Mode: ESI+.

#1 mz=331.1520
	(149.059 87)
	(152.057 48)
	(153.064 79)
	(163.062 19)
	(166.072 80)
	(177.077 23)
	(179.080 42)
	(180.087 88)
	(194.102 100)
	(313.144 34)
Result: Likely formula C15H18N6O3 ([M+H]+, ion C15H19N6O3+). Class: Pteridines and derivatives. Estimated probability 0.91. Observed at 0.8 min.
Chance of each structure for C15H18N6O3 [M+H]+: CN1c2c(nc(N)[nH]c2=O)NCC1CNc1ccc(C(=O)O)cc1 (45%) | Nc1nc2c(c(=O)[nH]1)NC(CCNc1ccc(C(=O)O)cc1)CN2 (16%) | none of these (39%)
Annotated peaks: 149.059 C7H7N3O+• | 152.057 C5H6N5O+ | 153.064 C5H7N5O+• | 163.062 C7H7N4O+ | 166.072 C6H8N5O+ | 177.077 C8H9N4O+ | 179.080 C7H9N5O+• | 180.087 C7H10N5O+

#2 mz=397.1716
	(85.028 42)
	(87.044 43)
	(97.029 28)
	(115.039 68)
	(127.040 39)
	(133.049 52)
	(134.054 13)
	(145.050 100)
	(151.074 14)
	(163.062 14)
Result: Tentative composition C16H29O11+. Estimated probability 0.68. Observed at 0.9 min.
Annotated peaks: 85.028 C4H5O2+ | 87.044 C4H7O2+ | 97.029 C5H5O2+ | 115.039 C5H7O3+ | 127.040 C6H7O3+ | 133.049 C5H9O4+ | 145.050 C6H9O4+

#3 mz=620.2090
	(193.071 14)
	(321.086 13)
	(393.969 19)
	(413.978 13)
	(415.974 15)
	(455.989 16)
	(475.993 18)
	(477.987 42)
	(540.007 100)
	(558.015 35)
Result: Not annotated. Observed at 1.1 min.

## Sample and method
Source given for the study: food metagenome
Instrument: maXis
Sample metadata: method: dilution 1x; material: marigold
Dataset: GFOP - subsets - Qemistree
Tags: food, global foodomics
